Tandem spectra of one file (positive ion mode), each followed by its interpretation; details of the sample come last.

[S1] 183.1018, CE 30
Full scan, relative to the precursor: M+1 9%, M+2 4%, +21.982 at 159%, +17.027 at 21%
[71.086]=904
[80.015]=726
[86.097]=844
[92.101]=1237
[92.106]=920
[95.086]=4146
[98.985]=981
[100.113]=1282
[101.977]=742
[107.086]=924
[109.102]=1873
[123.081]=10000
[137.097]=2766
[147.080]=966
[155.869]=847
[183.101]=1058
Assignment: Likely formula C10H14O3 ([M+H]+, ion C10H15O3+). Retention 123 s.
Assigned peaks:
  71.086 = C5H11+
  95.086 = C7H11+ loss of C3H4O3
  107.086 = C8H11+ loss of C2H4O3
  109.102 = C8H13+ loss of C2H2O3
  123.081 = C8H11O+ loss of C2H4O2
  137.097 = C9H13O+ loss of CH2O2
  183.101 = C10H15O3+ precursor

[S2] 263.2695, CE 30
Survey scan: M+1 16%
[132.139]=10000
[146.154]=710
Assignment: The ion at 132.139 would be the monomer if this is a proton-bound dimer. Fragments with one fitting formula: 146.154 C8H20NO+, 132.139 C7H18NO+. Retention 125 s.

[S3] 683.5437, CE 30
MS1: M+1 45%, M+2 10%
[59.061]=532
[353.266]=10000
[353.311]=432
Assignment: Ion formula C38H76NaO8+; adduct and structure open. Another ion of the same compound would help confirm this. Retention 124 s.

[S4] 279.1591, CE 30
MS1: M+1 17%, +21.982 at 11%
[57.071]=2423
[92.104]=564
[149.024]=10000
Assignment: Tentatively Diisobutyl phthalate, CC(C)COC(=O)c1ccccc1C(=O)OCC(C)C or a related isomer (C16H22O4, [M+H]+). Class: Benzene and substituted derivatives. Retention 131 s.
Assigned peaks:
  57.071 = C4H9+
  149.024 = C8H5O3+
Possible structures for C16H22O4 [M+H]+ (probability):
  Dibutyl phthalate, CCCCOC(=O)c1ccccc1C(=O)OCCCC (0.30)
  Diisobutyl phthalate, CC(C)COC(=O)c1ccccc1C(=O)OCC(C)C (0.16)
  MEHP, CCCCC(CC)COC(=O)c1ccccc1C(=O)O (0.06)
  none of these (0.48)

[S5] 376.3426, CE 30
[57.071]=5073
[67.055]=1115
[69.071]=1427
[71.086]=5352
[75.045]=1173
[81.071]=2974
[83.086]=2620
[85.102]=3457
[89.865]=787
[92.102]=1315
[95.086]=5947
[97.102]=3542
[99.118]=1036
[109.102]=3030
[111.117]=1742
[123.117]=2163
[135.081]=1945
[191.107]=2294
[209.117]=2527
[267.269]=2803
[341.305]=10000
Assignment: Tentatively the lipid MG 18:0 (C21H42O4, [M+NH4]+). The spectrum may be mixed. Retention 129 s.
Assigned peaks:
  57.071 = C4H9+
  67.055 = C5H7+
  69.071 = C5H9+
  71.086 = C5H11+
  75.045 = C3H7O2+
  81.071 = C6H9+
  83.086 = C6H11+
  85.102 = C6H13+
  95.086 = C7H11+
  97.102 = C7H13+
  99.118 = C7H15+
  109.102 = C8H13+
  111.117 = C8H15+
  123.117 = C9H15+
  135.081 = C9H11O+
  267.269 = C18H35O+

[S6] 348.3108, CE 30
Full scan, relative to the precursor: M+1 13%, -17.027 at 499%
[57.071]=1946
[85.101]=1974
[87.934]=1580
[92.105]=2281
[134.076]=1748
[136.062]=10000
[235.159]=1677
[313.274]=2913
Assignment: Ion formula probably C19H42NO4+. Retention 132 s.
Assigned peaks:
  57.071 = C4H9+
  85.101 = C6H13+

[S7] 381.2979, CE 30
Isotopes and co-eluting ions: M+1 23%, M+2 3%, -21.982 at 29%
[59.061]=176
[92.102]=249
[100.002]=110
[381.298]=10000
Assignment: Ion formula C21H42NaO4+; adduct and structure open. Another ion of the same compound would help confirm this. Retention 129 s.

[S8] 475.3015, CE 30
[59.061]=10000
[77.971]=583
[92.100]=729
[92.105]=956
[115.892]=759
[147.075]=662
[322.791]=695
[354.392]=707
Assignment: Fragments with one fitting formula: 59.061 C2H7N2+. Tentative formulas, best first: C23H43N2O8+, score 0.11. The spectrum may be mixed. Retention 127 s.

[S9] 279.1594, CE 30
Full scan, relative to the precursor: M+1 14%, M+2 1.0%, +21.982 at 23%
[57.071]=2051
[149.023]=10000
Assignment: Likely formula C16H22O4 ([M+H]+, ion C16H23O4+). Class: Benzene and substituted derivatives. Retention 123 s.
Assigned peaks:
  57.071 = C4H9+
  149.023 = C8H5O3+
Possible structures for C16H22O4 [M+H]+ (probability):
  Dibutyl phthalate, CCCCOC(=O)c1ccccc1C(=O)OCCCC (0.30)
  Diisobutyl phthalate, CC(C)COC(=O)c1ccccc1C(=O)OCC(C)C (0.08)
  none of these (0.62)

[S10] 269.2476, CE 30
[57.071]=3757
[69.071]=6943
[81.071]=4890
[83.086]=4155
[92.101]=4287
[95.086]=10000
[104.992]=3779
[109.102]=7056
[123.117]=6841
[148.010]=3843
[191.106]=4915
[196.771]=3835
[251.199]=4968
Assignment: Tentatively the lipid FA 17:1 (C17H32O2, [M+H]+). This scan alone may not settle the call. The spectrum may be mixed. Retention 121 s.
Assigned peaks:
  57.071 = C4H9+
  69.071 = C5H9+
  81.071 = C6H9+
  83.086 = C6H11+
  95.086 = C7H11+
  109.102 = C8H13+
  123.117 = C9H15+

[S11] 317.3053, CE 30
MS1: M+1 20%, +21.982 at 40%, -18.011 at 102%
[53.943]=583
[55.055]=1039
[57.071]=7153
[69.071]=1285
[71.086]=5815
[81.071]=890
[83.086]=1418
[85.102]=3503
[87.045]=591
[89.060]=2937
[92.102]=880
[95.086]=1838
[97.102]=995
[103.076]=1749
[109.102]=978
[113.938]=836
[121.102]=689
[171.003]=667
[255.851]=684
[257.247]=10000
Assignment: Ion formula probably C19H41O3+. Retention 125 s.
Assigned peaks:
  55.055 = C4H7+
  57.071 = C4H9+
  69.071 = C5H9+
  71.086 = C5H11+
  81.071 = C6H9+
  83.086 = C6H11+
  85.102 = C6H13+
  87.045 = C4H7O2+
  95.086 = C7H11+
  97.102 = C7H13+
  103.076 = C5H11O2+
  109.102 = C8H13+
  121.102 = C9H13+

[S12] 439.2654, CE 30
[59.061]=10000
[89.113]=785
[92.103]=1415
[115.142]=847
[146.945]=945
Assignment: Fragments with one fitting formula: 59.061 C2H7N2+. Tentative formulas, best first: C19H39N2O9+, score 0.08. The spectrum may be mixed. Retention 126 s.

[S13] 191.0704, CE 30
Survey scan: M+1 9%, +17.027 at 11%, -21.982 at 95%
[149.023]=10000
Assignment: Ion formula C11H11O3+; adduct and structure open. This scan alone may not settle the call. Retention 127 s.
Assigned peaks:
  149.023 = C8H5O3+ loss of C3H6
Possible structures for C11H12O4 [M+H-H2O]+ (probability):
  2-propoxycarbonylbenzoic acid, CCCOC(=O)c1ccccc1C(=O)O (0.19)
  none of these (0.81)

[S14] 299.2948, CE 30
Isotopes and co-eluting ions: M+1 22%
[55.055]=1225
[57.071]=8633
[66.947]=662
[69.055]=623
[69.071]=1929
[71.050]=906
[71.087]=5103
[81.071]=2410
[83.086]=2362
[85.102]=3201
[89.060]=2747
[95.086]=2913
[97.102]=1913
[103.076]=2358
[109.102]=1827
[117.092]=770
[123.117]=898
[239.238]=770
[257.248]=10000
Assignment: Likely formula C19H38O2 ([M+H]+, ion C19H39O2+). Class: Fatty Acyls. Retention 124 s.
Assigned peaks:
  55.055 = C4H7+
  57.071 = C4H9+
  69.071 = C5H9+
  71.050 = C4H7O+
  71.087 = C5H11+
  81.071 = C6H9+
  83.086 = C6H11+
  85.102 = C6H13+
  95.086 = C7H11+
  97.102 = C7H13+
  103.076 = C5H11O2+
  109.102 = C8H13+
  117.092 = C6H13O2+
  123.117 = C9H15+
  239.238 = C16H31O+ loss of C3H8O

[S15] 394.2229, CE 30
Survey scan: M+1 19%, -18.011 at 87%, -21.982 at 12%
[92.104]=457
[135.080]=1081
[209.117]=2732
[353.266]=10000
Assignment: Ion formula C21H32NO6+; adduct and structure open. This scan alone may not settle the call. Much of the strong signal is not assigned to this ion. Retention 124 s.

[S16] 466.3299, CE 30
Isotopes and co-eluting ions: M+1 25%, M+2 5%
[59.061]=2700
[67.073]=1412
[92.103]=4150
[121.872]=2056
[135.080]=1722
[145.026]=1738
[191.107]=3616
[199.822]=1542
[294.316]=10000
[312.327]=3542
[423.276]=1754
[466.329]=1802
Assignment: Ion formula probably C23H49NO6P+. This scan alone may not settle the call. Retention 125 s.

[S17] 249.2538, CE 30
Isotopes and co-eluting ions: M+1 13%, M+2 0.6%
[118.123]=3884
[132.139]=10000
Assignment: Fragments with one fitting formula: 132.139 C7H18NO+, 118.123 C6H16NO+. Retention 124 s.

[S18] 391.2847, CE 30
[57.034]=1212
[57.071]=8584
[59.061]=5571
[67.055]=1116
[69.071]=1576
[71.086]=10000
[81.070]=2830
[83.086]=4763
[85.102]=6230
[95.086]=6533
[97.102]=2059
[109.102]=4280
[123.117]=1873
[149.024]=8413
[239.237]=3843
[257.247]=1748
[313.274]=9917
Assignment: Ion formula probably C24H39O4+. The spectrum may be mixed. Retention 123 s.
Assigned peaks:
  57.034 = C3H5O+
  57.071 = C4H9+
  67.055 = C5H7+
  69.071 = C5H9+
  71.086 = C5H11+
  81.070 = C6H9+
  83.086 = C6H11+
  85.102 = C6H13+
  95.086 = C7H11+
  97.102 = C7H13+
  109.102 = C8H13+
  123.117 = C9H15+
  149.024 = C8H5O3+

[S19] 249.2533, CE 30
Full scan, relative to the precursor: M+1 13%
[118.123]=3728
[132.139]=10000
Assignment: Fragments with one fitting formula: 132.139 C7H18NO+, 118.123 C6H16NO+. Retention 133 s.

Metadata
Species: Homo sapiens
MS platform: Thermo Q Exactive Orbitrap
Sample metadata: material: melanoma cells; strain: A375; method: positive ion mode, C18 reversed phase; extract: methanol; chromatography: Reversed phase; Phenomenex Kinetex C18 (30 x 2.1mm,1.7 um)
Data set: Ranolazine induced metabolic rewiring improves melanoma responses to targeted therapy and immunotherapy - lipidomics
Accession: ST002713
